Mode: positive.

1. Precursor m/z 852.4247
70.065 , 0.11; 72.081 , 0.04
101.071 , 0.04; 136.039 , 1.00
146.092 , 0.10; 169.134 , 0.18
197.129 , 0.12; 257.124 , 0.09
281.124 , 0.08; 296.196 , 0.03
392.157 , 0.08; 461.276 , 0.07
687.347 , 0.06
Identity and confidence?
By mass alone: 169.134 C9H17N2O+, 146.092 C5H12N3O2+, 70.065 C4H8N+. Formula: undetermined. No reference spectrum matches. RT 2.3 min.

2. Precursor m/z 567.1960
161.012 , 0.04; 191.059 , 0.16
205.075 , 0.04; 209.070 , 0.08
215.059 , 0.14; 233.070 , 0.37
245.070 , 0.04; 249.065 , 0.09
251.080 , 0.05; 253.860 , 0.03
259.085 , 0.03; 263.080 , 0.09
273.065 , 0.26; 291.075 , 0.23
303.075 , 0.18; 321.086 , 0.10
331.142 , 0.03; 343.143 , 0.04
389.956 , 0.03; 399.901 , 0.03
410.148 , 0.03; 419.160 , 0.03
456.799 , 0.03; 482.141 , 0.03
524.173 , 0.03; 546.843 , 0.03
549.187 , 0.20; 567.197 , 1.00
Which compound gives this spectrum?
Mass differences fit H2O to 549.187. Tentative formulas, best first: C26H37ClNaO10+, score 0.41. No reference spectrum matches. RT 2.6 min.

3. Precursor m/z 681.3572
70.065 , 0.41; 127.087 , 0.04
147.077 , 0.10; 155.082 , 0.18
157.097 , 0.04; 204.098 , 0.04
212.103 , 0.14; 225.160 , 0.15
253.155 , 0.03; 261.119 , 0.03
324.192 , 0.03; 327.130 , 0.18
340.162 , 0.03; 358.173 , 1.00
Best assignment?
By mass alone: 155.082 C7H11N2O2+, 147.077 C5H11N2O3+, 70.065 C4H8N+. Possible markers: 70.065 (proline immonium). Formula: undetermined. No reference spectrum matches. RT 3.2 min.

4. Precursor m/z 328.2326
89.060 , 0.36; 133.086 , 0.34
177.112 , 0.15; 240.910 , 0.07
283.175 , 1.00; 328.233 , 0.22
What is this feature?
[M+NH4]+ of C14H30O7; best candidate, uncertain: CCOCCOCCOCCOCCOCCOCCO. Class: Organooxygen compounds. (p = 0.62). RT 1.7 min.
Possible structures for C14H30O7 [M+NH4]+ (probability): CCOCCOCCOCCOCCOCCOCCO 0.62; other 0.38
Peak formulas, by exact mass: 328.233 C14H34NO7+ precursor; 283.175 C12H27O7+ (loss of C2H7N); 177.112 C8H17O4+ (loss of C6H17NO3); 133.086 C6H13O3+ (loss of C8H21NO4); 89.060 C4H9O2+

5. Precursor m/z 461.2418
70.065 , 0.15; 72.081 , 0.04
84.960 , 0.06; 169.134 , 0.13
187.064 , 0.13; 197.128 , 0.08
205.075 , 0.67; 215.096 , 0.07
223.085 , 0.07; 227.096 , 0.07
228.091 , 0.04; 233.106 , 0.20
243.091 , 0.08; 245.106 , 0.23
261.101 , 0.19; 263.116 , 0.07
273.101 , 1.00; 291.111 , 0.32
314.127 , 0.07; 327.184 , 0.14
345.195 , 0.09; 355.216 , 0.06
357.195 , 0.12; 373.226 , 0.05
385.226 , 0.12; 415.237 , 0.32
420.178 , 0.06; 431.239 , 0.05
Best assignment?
Mass differences fit CH2O2 to 415.237. By mass alone: 169.134 C9H17N2O+, 70.065 C4H8N+. Possible markers: 70.065 (proline immonium). Tentative formulas, best first: C20H37N4O6S+, score 0.24. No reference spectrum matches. RT 3.1 min.

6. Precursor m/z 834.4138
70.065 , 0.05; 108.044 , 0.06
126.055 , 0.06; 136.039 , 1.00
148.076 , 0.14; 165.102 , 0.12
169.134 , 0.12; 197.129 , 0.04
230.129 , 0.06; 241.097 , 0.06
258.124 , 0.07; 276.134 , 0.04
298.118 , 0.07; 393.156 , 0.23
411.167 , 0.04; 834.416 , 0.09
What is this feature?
By mass alone: 169.134 C9H17N2O+, 165.102 C9H13N2O+, 126.055 C6H8NO2+, 108.044 C6H6NO+, 70.065 C4H8N+. Formula: undetermined. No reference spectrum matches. RT 2.6 min.

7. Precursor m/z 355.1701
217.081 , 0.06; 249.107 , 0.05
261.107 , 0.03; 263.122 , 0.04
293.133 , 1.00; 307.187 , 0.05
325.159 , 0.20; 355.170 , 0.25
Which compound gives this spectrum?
Ion formula probably C12H24N6NaO5+. (p = 0.67). RT 2.6 min.
Possible structures for C12H24N6O5 [M+Na]+ (probability): COCN(COC)c1nc(NCO)nc(N(COC)COC)n1 0.20; COCNc1nc(N(CO)COC)nc(N(COC)COC)n1 0.15; other 0.65
Peak formulas, by exact mass: 355.170 C12H24N6NaO5+ precursor; 325.159 C11H22N6NaO4+ (loss of CH2O); 293.133 C10H18N6NaO3+ (loss of C2H6O2); 249.107 C8H14N6NaO2+ (loss of C4H10O3); 217.081 C8H13N2O5+ (loss of C4H11N4Na)

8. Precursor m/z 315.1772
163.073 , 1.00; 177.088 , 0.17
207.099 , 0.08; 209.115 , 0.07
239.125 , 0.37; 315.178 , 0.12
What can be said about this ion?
Formula: undetermined. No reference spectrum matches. RT 2.9 min.

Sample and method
Source: Methylobacter tundripaludum
Acquired on: Q-Exactive
Preparation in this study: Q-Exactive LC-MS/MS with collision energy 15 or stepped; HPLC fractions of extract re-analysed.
Study design: Non-targeted MS/MS screening of natural products from the methanotroph Methylobacter tundripaludum. Wild type, a knockout mutant and 15N-labelled cultures were analysed, along with chromatographic fractions for structure elucidation.
This injection: method: stepped collision energy
Title: Methylobacter Natural Product Discovery
Repository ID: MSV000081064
